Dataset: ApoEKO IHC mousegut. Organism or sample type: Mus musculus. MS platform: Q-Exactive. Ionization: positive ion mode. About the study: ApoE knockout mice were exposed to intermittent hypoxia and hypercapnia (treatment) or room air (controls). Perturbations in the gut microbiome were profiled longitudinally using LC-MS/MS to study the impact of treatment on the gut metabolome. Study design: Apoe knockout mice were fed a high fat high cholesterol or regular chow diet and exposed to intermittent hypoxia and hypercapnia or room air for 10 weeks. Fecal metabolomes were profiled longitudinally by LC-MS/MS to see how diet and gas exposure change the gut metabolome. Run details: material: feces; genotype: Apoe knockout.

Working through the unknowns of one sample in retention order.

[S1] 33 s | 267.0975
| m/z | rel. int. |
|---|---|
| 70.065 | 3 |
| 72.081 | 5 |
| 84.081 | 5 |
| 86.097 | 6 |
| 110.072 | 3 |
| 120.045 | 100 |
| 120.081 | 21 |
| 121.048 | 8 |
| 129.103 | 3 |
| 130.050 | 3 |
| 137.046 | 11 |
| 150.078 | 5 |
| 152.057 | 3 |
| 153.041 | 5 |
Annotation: Tentatively Aminobenzoyl-glutamate, Nc1ccc(C(=O)NC(CCC(=O)O)C(=O)O)cc1 (C12H14N2O5, [M+H]+). Likely class: Carboxylic acids and derivatives. Confidence 0.70.
Annotated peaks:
  72.081 C4H10N+
  84.081 C5H10N+
  120.045 C7H6NO+
  120.081 C8H10N+
Structure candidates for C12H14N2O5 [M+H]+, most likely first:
  0.70 Aminobenzoyl-glutamate, Nc1ccc(C(=O)NC(CCC(=O)O)C(=O)O)cc1
  0.30 not listed

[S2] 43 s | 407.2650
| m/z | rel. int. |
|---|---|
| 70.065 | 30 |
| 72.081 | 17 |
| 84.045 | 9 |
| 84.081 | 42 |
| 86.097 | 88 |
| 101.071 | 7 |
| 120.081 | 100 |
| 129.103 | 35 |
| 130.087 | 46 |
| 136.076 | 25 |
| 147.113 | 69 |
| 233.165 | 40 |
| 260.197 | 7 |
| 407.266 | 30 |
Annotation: Tentatively FIK, CCC(C)C(NC(=O)C(N)Cc1ccccc1)C(=O)NC(CCCCN)C(=O)O or a related isomer (C21H34N4O4, [M+H]+). Likely class: Polypeptides. Confidence 0.53.
Annotated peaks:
  70.065 C4H8N+
  72.081 C4H10N+
  84.045 C4H6NO+
  84.081 C5H10N+
  86.097 C5H12N+
  101.071 C4H9N2O+
  120.081 C8H10N+
  129.103 C6H13N2O+
  130.087 C6H12NO2+
  136.076 C8H10NO+
  147.113 C6H15N2O2+
  233.165 C14H21N2O+
  260.197 C12H26N3O3+
  407.266 C21H35N4O4+ (precursor)
Structure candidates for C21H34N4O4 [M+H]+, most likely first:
  0.19 phenylalanylleucyllysine, CC(C)CC(NC(=O)C(N)Cc1ccccc1)C(=O)NC(CCCCN)C(=O)O
  0.13 FIK, CCC(C)C(NC(=O)C(N)Cc1ccccc1)C(=O)NC(CCCCN)C(=O)O
  0.03 leucylphenylalanyllysine, CC(C)CC(N)C(=O)NC(Cc1ccccc1)C(=O)NC(CCCCN)C(=O)O
  0.65 not listed

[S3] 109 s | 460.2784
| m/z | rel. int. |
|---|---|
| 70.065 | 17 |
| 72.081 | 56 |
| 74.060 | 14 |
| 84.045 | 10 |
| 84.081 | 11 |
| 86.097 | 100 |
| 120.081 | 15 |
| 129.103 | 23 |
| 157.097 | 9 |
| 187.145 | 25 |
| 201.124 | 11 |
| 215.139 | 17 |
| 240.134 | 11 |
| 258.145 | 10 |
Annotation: Ion C20H38N5O7+, likely [M+H]+ of C20H37N5O7; structure open. A better scan would help confirm this. Confidence 0.78.
Annotated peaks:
  70.065 C4H8N+
  72.081 C4H10N+
  74.060 C3H8NO+
  84.045 C4H6NO+
  84.081 C5H10N+
  86.097 C5H12N+
  120.081 C8H10N+
  129.103 C6H13N2O+
  157.097 C7H13N2O2+
  187.145 C9H19N2O2+
  201.124 C9H17N2O3+
  215.139 C10H19N2O3+
  240.134 C11H18N3O3+
  258.145 C11H20N3O4+

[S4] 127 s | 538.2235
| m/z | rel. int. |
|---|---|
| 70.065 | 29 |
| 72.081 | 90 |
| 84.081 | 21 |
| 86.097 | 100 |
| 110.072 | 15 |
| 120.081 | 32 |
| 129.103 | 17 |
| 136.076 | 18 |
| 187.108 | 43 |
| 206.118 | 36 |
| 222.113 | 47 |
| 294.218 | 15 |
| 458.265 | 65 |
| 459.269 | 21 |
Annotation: Tentative composition C25H36N3O8S+. Confidence 0.65.
Annotated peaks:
  70.065 C4H8N+
  72.081 C4H10N+
  84.081 C5H10N+
  86.097 C5H12N+
  110.072 C5H8N3+
  120.081 C8H10N+
  129.103 C6H13N2O+
  136.076 C8H10NO+
  187.108 C8H15N2O3+
  206.118 C12H16NO2+
  222.113 C12H16NO3+
  294.218 C16H28N3O2+
  458.265 C25H36N3O5+ (SO3 lost)

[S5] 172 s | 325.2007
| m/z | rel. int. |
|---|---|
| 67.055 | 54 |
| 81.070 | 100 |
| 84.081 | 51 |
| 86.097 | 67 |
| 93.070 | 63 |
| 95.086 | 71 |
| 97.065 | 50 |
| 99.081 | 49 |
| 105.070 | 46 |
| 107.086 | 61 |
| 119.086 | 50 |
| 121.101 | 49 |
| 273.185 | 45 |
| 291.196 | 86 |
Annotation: Fragments with one fitting formula: 121.101 C9H13+, 119.086 C9H11+, 107.086 C8H11+, 105.070 C8H9+, 99.081 C6H11O+, 97.065 C6H9O+, 95.086 C7H11+, 93.070 C7H9+, 86.097 C5H12N+, 84.081 C5H10N+, 81.070 C6H9+, 67.055 C5H7+.

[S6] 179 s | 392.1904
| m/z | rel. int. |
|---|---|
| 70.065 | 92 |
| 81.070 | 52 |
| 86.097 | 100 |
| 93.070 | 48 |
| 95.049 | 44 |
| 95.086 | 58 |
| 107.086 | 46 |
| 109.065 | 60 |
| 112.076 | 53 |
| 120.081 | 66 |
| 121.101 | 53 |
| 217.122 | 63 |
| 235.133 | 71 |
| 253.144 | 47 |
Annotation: Fragments with one fitting formula: 121.101 C9H13+, 120.081 C8H10N+, 112.076 C6H10NO+, 109.065 C7H9O+, 107.086 C8H11+, 95.086 C7H11+, 95.049 C6H7O+, 93.070 C7H9+, 86.097 C5H12N+, 81.070 C6H9+, 70.065 C4H8N+. Candidate ion formulas, none certain: C17H30NO9+ (100% of fragment height).

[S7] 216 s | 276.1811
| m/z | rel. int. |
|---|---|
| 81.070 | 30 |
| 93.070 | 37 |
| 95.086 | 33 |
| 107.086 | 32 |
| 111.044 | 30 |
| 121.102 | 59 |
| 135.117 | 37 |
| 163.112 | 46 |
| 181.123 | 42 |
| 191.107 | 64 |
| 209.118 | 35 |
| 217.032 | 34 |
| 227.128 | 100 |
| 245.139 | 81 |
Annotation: Tentative composition C13H26NO5+. A better scan would help confirm this. Confidence 0.64.
Annotated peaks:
  81.070 C6H9+
  93.070 C7H9+
  95.086 C7H11+
  107.086 C8H11+
  111.044 C6H7O2+
  121.102 C9H13+
  135.117 C10H15+
  163.112 C11H15O+
  181.123 C11H17O2+ (C2H9NO3 lost)
  191.107 C12H15O2+ (CH11NO3 lost)
  209.118 C12H17O3+ (CH9NO2 lost)
  227.128 C12H19O4+ (CH7NO lost)
  245.139 C12H21O5+ (CH5N lost)

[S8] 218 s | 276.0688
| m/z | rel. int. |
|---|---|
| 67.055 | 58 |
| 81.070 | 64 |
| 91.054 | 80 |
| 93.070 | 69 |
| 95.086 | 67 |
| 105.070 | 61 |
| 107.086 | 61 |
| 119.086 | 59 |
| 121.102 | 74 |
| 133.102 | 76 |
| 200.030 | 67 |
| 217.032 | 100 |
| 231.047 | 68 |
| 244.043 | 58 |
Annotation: Tentative composition C14H14NO3S+. A better scan would help confirm this. Confidence 0.86.
Annotated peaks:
  67.055 C5H7+
  81.070 C6H9+
  91.054 C7H7+
  93.070 C7H9+
  105.070 C8H9+
  107.086 C8H11+
  119.086 C9H11+
  200.030 C12H8OS+•
  217.032 C12H9O2S+ (C2H5NO lost)
  231.047 C13H11O2S+ (CH3NO lost)
  244.043 C13H10NO2S+ (CH4O lost)

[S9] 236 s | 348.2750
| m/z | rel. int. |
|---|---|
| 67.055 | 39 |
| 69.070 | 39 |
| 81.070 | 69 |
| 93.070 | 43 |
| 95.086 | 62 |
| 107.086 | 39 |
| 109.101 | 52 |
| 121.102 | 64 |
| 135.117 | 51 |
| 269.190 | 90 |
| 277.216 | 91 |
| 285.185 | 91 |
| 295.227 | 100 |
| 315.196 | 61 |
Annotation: Tentative composition C18H38NO5+. Confidence 0.90.
Annotated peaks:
  67.055 C5H7+
  69.070 C5H9+
  81.070 C6H9+
  93.070 C7H9+
  95.086 C7H11+
  107.086 C8H11+
  109.101 C8H13+
  121.102 C9H13+
  135.117 C10H15+
  277.216 C18H29O2+ (H9NO3 lost)
  295.227 C18H31O3+ (2 H2O + NH3 lost)

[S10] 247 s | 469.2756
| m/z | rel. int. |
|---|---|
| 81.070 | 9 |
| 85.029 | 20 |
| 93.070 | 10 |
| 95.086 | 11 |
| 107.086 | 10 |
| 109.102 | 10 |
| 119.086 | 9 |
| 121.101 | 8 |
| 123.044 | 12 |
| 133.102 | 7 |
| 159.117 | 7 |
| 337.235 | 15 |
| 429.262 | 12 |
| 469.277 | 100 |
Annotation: Fragments with one fitting formula: 159.117 C12H15+, 133.102 C10H13+, 123.044 C7H7O2+, 121.101 C9H13+, 119.086 C9H11+, 109.102 C8H13+, 107.086 C8H11+, 95.086 C7H11+, 93.070 C7H9+, 85.029 C4H5O2+, 81.070 C6H9+.

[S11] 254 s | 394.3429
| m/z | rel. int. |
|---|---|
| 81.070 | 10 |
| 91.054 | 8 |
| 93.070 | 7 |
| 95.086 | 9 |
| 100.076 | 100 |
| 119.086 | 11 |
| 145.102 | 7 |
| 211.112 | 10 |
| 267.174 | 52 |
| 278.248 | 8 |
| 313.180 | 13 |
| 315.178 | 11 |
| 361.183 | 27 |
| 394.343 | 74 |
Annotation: Ion C23H44N3O2+, likely [M+H]+ of C23H43N3O2; structure open. Confidence 0.74.
Annotated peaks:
  81.070 C6H9+
  91.054 C7H7+
  93.070 C7H9+
  95.086 C7H11+
  100.076 C5H10NO+
  119.086 C9H11+
  145.102 C11H13+
  211.112 C15H15O+
  278.248 C18H32NO+
  394.343 C23H44N3O2+ (precursor)
Structure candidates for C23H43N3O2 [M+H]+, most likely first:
  0.14 CCCCCC=CCC=CCCCC(=O)NCCCCNCCCNC(C)=O (in silico)
  0.86 not listed

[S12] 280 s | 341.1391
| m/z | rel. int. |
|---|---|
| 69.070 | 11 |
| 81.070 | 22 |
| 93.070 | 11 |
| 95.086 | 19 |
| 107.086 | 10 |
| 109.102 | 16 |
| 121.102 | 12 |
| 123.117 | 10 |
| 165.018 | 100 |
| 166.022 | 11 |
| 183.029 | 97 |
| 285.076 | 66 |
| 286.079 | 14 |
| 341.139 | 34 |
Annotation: [M+H]+ of C20H20O5; probably 6-Prenylnaringenin, CC(C)=CCc1c(O)cc2c(c1O)C(=O)CC(c1ccc(O)cc1)O2 or a near isomer. Likely class: Flavonoids. Confidence 0.84.
Annotated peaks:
  69.070 C5H9+
  81.070 C6H9+
  93.070 C7H9+
  95.086 C7H11+
  107.086 C8H11+
  109.102 C8H13+
  121.102 C9H13+
  123.117 C9H15+
  165.018 C8H5O4+
  183.029 C8H7O5+
  285.076 C16H13O5+ (C4H8 lost)
  341.139 C20H21O5+ (precursor)
Structure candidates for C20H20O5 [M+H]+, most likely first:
  0.30 8-Prenylnaringenin, CC(C)=CCc1c(O)cc(O)c2c1OC(c1ccc(O)cc1)CC2=O
  0.21 6-Prenylnaringenin, CC(C)=CCc1c(O)cc2c(c1O)C(=O)CC(c1ccc(O)cc1)O2
  0.49 not listed

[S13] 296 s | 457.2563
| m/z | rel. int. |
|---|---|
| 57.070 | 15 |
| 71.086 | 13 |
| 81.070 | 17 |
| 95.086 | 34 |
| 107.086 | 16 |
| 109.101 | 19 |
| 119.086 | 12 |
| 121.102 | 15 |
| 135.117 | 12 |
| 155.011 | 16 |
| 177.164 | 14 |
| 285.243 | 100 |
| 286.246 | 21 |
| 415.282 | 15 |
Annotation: Tentatively the lipid LPG 14:0 (C20H41O9P, [M+H]+). Confidence 0.57.
Annotated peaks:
  57.070 C4H9+
  71.086 C5H11+
  81.070 C6H9+
  95.086 C7H11+
  107.086 C8H11+
  109.101 C8H13+
  119.086 C9H11+
  121.102 C9H13+
  135.117 C10H15+
  155.011 C3H8O5P+
  177.164 C13H21+
  285.243 C17H33O3+

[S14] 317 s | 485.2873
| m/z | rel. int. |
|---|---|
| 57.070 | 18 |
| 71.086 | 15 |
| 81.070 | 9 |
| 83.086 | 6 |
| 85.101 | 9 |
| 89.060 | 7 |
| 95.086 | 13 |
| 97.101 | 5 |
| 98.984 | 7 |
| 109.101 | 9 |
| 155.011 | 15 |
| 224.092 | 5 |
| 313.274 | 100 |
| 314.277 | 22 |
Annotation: Tentatively the lipid LPG 16:0 (C22H45O9P, [M+H]+). Confidence 0.67.
Annotated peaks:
  57.070 C4H9+
  71.086 C5H11+
  81.070 C6H9+
  83.086 C6H11+
  85.101 C6H13+
  89.060 C4H9O2+
  95.086 C7H11+
  97.101 C7H13+
  98.984 H4O4P+
  109.101 C8H13+
  155.011 C3H8O5P+
  313.274 C19H37O3+

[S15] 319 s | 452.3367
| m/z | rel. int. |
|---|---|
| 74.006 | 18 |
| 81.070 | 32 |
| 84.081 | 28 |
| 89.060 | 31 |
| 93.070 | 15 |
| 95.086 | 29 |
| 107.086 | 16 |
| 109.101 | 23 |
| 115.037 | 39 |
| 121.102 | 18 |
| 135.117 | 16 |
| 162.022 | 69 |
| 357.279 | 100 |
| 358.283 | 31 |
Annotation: Tentative composition C26H46NO5+. Likely class: Steroids and steroid derivatives. Confidence 0.88.
Annotated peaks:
  81.070 C6H9+
  93.070 C7H9+
  95.086 C7H11+
  107.086 C8H11+
  109.101 C8H13+
  121.102 C9H13+
  135.117 C10H15+
  357.279 C24H37O2+ (C2H9NO3 lost)

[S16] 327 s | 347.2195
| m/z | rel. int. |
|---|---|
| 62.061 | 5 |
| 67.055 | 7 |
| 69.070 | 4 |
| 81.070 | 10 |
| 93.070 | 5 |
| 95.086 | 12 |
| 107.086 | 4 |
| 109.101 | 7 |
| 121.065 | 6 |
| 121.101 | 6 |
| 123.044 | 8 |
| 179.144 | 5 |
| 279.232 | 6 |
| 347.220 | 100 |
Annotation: Ion C19H32NaO4+, likely [M+Na]+ of C19H32O4; structure open. Confidence 0.77.
Annotated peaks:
  67.055 C5H7+
  69.070 C5H9+
  81.070 C6H9+
  93.070 C7H9+
  95.086 C7H11+
  107.086 C8H11+
  109.101 C8H13+
  121.065 C8H9O+
  121.101 C9H13+
  123.044 C7H7O2+
  179.144 C12H19O+
  279.232 C18H31O2+ (CHNaO2 lost)
  347.220 C19H32NaO4+ (precursor)

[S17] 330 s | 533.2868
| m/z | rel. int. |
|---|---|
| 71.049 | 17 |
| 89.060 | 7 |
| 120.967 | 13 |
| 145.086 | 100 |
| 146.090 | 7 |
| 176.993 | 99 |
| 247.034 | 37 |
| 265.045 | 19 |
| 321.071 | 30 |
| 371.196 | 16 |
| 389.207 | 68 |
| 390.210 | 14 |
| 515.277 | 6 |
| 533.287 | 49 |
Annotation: Tentative composition C24H47NaO9P+.
Annotated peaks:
  71.049 C4H7O+
  89.060 C4H9O2+
  145.086 C7H13O3+
  176.993 C3H7NaO5P+
  247.034 C7H13NaO6P+
  265.045 C7H15NaO7P+
  321.071 C10H19NaO8P+
  371.196 C17H33NaO5P+
  389.207 C17H35NaO6P+
  515.277 C24H45NaO8P+ (H2O lost)
  533.287 C24H47NaO9P+ (precursor)

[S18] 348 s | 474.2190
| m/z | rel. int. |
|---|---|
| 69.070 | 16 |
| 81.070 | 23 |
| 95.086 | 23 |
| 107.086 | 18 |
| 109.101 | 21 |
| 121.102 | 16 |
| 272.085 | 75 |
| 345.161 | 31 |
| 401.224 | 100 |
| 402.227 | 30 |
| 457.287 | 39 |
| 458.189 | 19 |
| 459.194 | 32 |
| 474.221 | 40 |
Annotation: Fragments with one fitting formula: 121.102 C9H13+, 109.101 C8H13+, 107.086 C8H11+, 95.086 C7H11+, 81.070 C6H9+, 69.070 C5H9+.

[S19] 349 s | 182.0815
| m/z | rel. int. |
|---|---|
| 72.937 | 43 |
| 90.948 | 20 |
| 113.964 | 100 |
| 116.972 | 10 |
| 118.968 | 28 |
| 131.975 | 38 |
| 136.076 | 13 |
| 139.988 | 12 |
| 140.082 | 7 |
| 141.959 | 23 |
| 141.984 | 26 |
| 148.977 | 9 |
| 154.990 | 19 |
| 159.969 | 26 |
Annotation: Tentative composition C9H12NO3+. This spectrum alone may not be enough to confirm it. Some main peaks are unassigned, so the spectrum may be mixed.

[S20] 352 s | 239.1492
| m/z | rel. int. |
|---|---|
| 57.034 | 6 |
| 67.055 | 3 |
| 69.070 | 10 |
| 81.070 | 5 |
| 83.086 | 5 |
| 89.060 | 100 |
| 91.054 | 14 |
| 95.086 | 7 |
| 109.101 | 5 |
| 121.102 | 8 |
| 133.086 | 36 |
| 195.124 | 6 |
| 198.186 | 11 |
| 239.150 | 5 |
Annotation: [M+H]+ of C10H22O6, probably pentaethylene glycol, OCCOCCOCCOCCOCCO. Confidence 0.79.
Annotated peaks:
  57.034 C3H5O+
  69.070 C5H9+
  81.070 C6H9+
  83.086 C6H11+
  89.060 C4H9O2+
  91.054 C7H7+
  95.086 C7H11+
  109.101 C8H13+
  121.102 C9H13+
  133.086 C6H13O3+
  195.124 C8H19O5+ (C2H4O lost)
  239.150 C10H23O6+ (precursor)
Structure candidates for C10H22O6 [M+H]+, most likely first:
  0.79 pentaethylene glycol, OCCOCCOCCOCCOCCO
  0.21 not listed

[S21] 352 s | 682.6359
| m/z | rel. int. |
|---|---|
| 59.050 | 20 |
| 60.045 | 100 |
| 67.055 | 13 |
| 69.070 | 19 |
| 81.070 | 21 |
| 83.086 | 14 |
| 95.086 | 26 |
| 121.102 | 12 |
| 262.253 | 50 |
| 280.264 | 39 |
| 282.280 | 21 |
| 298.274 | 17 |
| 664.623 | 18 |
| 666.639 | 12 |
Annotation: Ion C42H84NO5+, likely [M+H]+ of C42H83NO5; structure open. Confidence 0.97.
Annotated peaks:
  59.050 C3H7O+
  60.045 C2H6NO+
  67.055 C5H7+
  69.070 C5H9+
  81.070 C6H9+
  83.086 C6H11+
  95.086 C7H11+
  121.102 C9H13+
  262.253 C18H32N+
  280.264 C18H34NO+
  282.280 C18H36NO+
  298.274 C18H36NO2+
  664.623 C42H82NO4+ (H2O lost)

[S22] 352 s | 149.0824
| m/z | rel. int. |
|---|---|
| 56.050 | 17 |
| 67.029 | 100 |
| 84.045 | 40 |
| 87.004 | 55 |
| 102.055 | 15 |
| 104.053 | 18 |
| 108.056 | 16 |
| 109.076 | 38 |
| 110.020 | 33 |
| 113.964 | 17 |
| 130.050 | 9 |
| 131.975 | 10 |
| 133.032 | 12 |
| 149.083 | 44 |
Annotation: The ion is C7H9N4+. A better scan would help confirm this.

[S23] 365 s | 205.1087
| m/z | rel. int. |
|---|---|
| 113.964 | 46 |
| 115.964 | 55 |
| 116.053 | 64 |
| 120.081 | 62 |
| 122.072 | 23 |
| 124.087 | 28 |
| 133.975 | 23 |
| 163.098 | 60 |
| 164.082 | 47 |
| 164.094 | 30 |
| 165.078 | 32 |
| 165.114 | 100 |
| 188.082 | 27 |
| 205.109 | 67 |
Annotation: Neutral losses: NH3 to 188.082, C2H2O to 163.098. Fragments with one fitting formula: 165.114 C8H13N4+, 164.094 C7H10N5+, 163.098 C8H11N4+, 124.087 C6H10N3+, 122.072 C6H8N3+, 120.081 C8H10N+.

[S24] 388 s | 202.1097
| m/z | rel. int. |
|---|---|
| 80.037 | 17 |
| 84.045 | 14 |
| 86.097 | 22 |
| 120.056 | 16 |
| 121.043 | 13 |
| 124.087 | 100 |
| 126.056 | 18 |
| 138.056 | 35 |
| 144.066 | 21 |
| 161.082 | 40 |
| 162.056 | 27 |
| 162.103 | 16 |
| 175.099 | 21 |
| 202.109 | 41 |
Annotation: Neutral losses: HCN to 175.099. Fragments with one fitting formula: 161.082 C8H9N4+, 144.066 C6H10NO3+, 126.056 C6H8NO2+, 124.087 C6H10N3+, 120.056 C6H6N3+, 86.097 C5H12N+.

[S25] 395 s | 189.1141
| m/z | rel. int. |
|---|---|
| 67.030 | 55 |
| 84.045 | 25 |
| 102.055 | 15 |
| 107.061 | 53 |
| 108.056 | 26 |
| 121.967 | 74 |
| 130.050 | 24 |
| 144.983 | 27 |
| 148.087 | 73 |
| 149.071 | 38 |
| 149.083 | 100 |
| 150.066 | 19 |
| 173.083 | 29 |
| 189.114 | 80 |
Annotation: Tentative composition C10H13N4+. This spectrum alone may not be enough to confirm it. Confidence 0.61.
Annotated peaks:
  67.030 C3H3N2+
  107.061 C6H7N2+ (C4H6N2 lost)
  108.056 C5H6N3+ (C5H7N lost)
  148.087 C8H10N3+ (C2H3N lost)
  149.083 C7H9N4+ (C3H4 lost)
  173.083 C9H9N4+ (CH4 lost)
  189.114 C10H13N4+ (precursor)

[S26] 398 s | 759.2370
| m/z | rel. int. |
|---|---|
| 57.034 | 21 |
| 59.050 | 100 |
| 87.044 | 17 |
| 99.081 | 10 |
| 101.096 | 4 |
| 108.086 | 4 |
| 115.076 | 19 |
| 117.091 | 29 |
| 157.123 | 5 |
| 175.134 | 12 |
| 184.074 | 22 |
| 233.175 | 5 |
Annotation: Fragments with one fitting formula: 157.123 C9H17O2+, 117.091 C6H13O2+, 115.076 C6H11O2+, 99.081 C6H11O+, 87.044 C4H7O2+, 59.050 C3H7O+, 57.034 C3H5O+.

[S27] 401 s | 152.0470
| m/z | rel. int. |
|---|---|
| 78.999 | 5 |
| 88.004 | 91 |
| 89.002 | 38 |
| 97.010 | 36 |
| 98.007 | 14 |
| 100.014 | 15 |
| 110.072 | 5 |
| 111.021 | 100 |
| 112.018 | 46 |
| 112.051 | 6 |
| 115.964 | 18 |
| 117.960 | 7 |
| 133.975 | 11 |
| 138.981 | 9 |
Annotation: Fragments with one fitting formula: 112.051 C4H6N3O+.

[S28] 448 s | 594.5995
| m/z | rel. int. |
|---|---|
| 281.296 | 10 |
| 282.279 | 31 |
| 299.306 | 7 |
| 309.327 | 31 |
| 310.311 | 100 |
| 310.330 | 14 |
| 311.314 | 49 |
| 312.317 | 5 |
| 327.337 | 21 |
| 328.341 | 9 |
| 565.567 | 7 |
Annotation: Tentatively CCCCCCCCCCCCCCCCCC(=O)NCCNC(=O)CCCCCCCCCCCCCCCCC or a related isomer (C38H76N2O2, [M+H]+). What was isolated is the M+1 isotope of that ion. Confidence 0.50.

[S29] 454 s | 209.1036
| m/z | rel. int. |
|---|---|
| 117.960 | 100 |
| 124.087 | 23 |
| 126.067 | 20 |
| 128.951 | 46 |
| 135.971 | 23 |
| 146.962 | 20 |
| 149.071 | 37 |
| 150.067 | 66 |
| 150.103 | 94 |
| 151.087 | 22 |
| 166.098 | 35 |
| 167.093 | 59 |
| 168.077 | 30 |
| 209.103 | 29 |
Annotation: The ion is C9H13N4O2+. Confidence 0.99.
Annotated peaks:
  124.087 C6H10N3+ (C3H3NO2 lost)
  126.067 C5H8N3O+ (C4H5NO lost)
  149.071 C8H9N2O+ (CH4N2O lost)
  150.067 C7H8N3O+ (C2H5NO lost)
  150.103 C8H12N3+ (CHNO2 lost)
  151.087 C8H11N2O+ (CH2N2O lost)
  166.098 C8H12N3O+ (HNCO lost)
  167.093 C7H11N4O+ (C2H2O lost)
  168.077 C7H10N3O2+ (C2H3N lost)
  209.103 C9H13N4O2+ (precursor)
